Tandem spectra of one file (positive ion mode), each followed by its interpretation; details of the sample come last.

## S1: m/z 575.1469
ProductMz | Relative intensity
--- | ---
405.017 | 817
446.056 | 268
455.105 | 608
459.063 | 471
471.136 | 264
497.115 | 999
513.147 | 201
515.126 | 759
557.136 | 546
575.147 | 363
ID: Ranked ion formulas (unconfirmed): C38H23O6+ (score 0.83, explains 97%); C30H27N2O8S+ (score 0.12, explains 97%). Under C38H23O6+: assigned ions: 557.136 C38H21O5+, 515.126 C36H19O4+, 513.147 C37H21O3+, 471.136 C35H19O2+. Neutral losses: H2O to 557.136, C2H4O2 to 515.126. RT 3.0 min.

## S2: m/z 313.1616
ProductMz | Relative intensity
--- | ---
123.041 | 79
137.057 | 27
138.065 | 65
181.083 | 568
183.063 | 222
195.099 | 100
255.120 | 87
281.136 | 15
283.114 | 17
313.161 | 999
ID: C14H26NaO6+; most likely C14H26O6 as [M+Na]+. No structure assigned. RT 2.8 min.
Peak assignments: 123.041 C5H8NaO2+ | 137.057 C6H10NaO2+ | 181.083 C8H14NaO3+ | 183.063 C7H12NaO4+ | 195.099 C9H16NaO3+ | 255.120 C11H20NaO5+ loss of C3H6O | 313.161 C14H26NaO6+ (precursor)

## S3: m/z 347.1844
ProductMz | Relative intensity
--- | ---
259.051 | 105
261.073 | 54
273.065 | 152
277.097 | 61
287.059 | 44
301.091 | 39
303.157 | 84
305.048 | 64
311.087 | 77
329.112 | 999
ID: Ion formula C20H27O5+; adduct and structure open. A better scan would help confirm this. Some main peaks are unassigned, so the spectrum may be mixed. RT 2.7 min.

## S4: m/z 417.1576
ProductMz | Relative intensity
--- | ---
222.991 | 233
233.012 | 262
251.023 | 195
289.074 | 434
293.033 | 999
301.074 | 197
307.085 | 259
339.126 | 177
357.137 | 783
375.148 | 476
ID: Ranked ion formulas (unconfirmed): C20H25N4O4S+ (score 0.55, explains 93%). Top candidate: [M+H]+ of C20H24N4O4S. Under C20H25N4O4S+: fragments: 375.148 C18H23N4O3S+, 357.137 C18H21N4O2S+, 339.126 C18H19N4OS+, 307.085 C13H15N4O3S+, 301.074 C14H13N4O2S+, 293.033 C11H9N4O4S+, 289.074 C13H13N4O2S+, 251.023 C9H7N4O3S+, 233.012 C9H5N4O2S+. Neutral losses: C2H2O to 375.148, C2H4O2 to 357.137. RT 3.0 min.

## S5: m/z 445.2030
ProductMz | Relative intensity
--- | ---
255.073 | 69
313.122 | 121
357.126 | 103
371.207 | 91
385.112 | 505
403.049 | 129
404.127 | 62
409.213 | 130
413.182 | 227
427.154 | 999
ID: Ion formula C19H34NaO10+; adduct and structure open. A better scan would help confirm this. Some main peaks are unassigned, so the spectrum may be mixed. RT 2.8 min.

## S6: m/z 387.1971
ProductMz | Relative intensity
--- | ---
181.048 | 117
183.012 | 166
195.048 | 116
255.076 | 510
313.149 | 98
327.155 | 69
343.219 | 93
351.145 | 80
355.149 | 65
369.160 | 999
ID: Tentative composition C17H32NaO8+. A better scan would help confirm this. Some main peaks are unassigned, so the spectrum may be mixed. RT 2.7 min.

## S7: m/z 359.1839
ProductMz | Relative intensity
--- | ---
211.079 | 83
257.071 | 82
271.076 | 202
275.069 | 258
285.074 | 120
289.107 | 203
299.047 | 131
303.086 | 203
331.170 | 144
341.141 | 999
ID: Ion formula C21H27O5+; adduct and structure open. A better scan would help confirm this. Some main peaks are unassigned, so the spectrum may be mixed. RT 2.8 min.

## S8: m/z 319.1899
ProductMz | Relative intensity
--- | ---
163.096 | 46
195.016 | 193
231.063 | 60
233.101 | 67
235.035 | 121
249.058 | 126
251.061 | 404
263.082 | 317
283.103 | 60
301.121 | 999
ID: Ion formula C19H27O4+; adduct and structure open. A better scan would help confirm this. Some main peaks are unassigned, so the spectrum may be mixed. RT 2.9 min.

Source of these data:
Source given for the study: soil microbial community
Acquired on: LTQ Orbitrap Velos Pro
Method: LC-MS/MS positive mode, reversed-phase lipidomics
Time: 180 min after wet-up
Treatment: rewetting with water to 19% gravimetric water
Material: arid grassland soil
Study: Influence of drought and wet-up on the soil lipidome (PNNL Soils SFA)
